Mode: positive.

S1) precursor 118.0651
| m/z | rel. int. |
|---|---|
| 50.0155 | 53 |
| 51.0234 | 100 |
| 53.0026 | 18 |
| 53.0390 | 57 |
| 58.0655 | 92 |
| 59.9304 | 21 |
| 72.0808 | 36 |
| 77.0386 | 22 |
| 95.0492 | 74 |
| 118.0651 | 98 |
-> Ion formula C8H8N+; adduct and structure open. It comes off at 256 s.

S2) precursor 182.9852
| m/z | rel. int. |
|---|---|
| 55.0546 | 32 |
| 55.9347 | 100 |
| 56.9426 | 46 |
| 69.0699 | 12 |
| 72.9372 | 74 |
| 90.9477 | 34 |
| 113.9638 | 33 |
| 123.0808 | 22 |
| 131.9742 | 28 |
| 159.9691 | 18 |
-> Likely inorganic or metal-containing ion. (p = 0.80). It comes off at 256 s.

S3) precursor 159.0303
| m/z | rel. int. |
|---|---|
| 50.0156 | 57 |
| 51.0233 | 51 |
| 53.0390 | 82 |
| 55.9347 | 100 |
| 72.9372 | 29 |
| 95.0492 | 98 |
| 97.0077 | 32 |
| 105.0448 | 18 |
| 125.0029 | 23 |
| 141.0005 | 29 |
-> Ion formula C6H8NO2S+; adduct and structure open. Likely class: Benzene and substituted derivatives. What was isolated is the M+1 isotope of that ion. (p = 0.98). It comes off at 257 s.

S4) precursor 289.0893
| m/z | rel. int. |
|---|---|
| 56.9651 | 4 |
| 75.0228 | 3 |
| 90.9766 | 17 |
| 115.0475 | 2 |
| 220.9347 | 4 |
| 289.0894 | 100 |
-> Ion formula probably C10H18NaO8+. This spectrum alone may not be enough to confirm it. It comes off at 257 s.

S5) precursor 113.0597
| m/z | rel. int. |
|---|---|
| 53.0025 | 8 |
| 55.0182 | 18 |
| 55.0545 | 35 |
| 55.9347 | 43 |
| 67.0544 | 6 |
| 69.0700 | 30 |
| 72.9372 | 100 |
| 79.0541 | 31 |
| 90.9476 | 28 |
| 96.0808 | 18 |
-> C6H9O2+; most likely C6H8O2 as [M+H]+. No structure assigned. Much of the strong signal is not assigned to this ion. It comes off at 258 s.

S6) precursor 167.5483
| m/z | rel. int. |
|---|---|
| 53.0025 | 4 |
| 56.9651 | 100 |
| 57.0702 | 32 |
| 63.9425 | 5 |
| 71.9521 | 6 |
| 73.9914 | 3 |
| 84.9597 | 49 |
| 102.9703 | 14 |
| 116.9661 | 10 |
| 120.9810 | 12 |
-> Likely inorganic or metal-containing ion. (p = 0.80). It comes off at 258 s.

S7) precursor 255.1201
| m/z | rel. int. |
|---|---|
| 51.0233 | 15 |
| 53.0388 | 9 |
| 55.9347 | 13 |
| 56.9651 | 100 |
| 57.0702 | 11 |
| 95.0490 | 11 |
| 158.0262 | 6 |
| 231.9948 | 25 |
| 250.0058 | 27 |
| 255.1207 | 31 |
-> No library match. No confident formula. Fragments with one fitting formula: 57.0702 C4H9+, 53.0388 C4H5+, 51.0233 C4H3+. It comes off at 258 s.

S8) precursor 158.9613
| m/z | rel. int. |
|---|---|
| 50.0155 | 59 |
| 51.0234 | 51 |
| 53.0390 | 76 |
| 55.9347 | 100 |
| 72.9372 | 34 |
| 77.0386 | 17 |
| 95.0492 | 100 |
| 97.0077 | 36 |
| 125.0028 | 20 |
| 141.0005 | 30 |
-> Probably not a sample metabolite as such: iron adduct ion, FeC3H5NO3+. (p = 0.97). It comes off at 258 s.

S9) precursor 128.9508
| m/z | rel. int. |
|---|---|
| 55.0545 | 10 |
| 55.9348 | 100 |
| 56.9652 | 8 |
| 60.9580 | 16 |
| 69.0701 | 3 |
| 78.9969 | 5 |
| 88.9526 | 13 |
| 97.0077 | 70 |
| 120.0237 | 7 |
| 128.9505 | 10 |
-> Probably not a sample metabolite as such: iron adduct ion, FeC2H3NO2+. (p = 0.97). It comes off at 259 s.

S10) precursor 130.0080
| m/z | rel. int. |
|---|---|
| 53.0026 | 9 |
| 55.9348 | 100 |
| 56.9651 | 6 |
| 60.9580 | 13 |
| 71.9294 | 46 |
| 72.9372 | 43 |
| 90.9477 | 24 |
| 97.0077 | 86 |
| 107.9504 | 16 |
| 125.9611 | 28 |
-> Likely inorganic or metal-containing ion. (p = 0.80). It comes off at 259 s.

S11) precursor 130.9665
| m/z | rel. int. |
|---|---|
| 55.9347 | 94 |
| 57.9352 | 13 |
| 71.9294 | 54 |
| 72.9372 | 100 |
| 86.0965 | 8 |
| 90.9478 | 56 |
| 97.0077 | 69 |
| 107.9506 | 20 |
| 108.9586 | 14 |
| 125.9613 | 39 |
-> Likely inorganic or metal-containing ion. (p = 0.80). It comes off at 260 s.

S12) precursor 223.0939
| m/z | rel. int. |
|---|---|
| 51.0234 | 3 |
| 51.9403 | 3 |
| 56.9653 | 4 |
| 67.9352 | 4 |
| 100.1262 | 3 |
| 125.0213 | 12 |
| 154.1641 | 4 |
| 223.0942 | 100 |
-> Ion formula probably C10H16NaO4+. It comes off at 260 s.

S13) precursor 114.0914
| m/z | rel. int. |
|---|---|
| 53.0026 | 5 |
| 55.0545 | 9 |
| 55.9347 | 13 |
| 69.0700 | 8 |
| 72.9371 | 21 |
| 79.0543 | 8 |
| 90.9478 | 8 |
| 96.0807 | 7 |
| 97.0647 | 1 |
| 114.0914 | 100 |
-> Ion formula C6H12NO+; adduct and structure open. It comes off at 261 s.

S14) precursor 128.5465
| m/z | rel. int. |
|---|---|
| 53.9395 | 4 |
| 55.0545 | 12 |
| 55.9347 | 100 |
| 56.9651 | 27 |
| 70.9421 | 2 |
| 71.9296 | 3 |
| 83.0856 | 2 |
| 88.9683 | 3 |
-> Likely inorganic or metal-containing ion. (p = 0.80). It comes off at 261 s.

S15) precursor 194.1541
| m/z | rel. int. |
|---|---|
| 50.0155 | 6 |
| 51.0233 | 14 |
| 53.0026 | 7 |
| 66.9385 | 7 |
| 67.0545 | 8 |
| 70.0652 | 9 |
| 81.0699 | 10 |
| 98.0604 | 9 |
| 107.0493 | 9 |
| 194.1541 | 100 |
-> Ion formula probably C12H20NO+. (p = 0.75). It comes off at 261 s.
Peak formulas, by exact mass: 194.1541 precursor | 107.0493 C7H7O+ (loss of C5H13N) | 98.0604 C5H8NO+ (loss of C7H12) | 81.0699 C6H9+ (loss of C6H11NO) | 70.0652 C4H8N+ (loss of C8H12O) | 67.0545 C5H7+ (loss of C7H13NO) | 53.0026 C3HO+ (loss of C9H19N) | 51.0233 C4H3+ (loss of C8H17NO) | 50.0155 C4H2+•
Structure candidates for C12H19NO [M+H]+, most likely first: 1-azatricyclo[7.3.1.05,13]tridecan-2-one, O=C1CCC2CCCC3CCCN1C32: 0.22 | not listed: 0.78

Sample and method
Source: Homo sapiens
Mass spectrometer: Q Exactive
Study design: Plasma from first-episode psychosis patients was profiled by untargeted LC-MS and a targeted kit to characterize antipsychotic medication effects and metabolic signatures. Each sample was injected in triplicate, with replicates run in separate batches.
Material: plasma
Clinical group: first episode psychosis
Title: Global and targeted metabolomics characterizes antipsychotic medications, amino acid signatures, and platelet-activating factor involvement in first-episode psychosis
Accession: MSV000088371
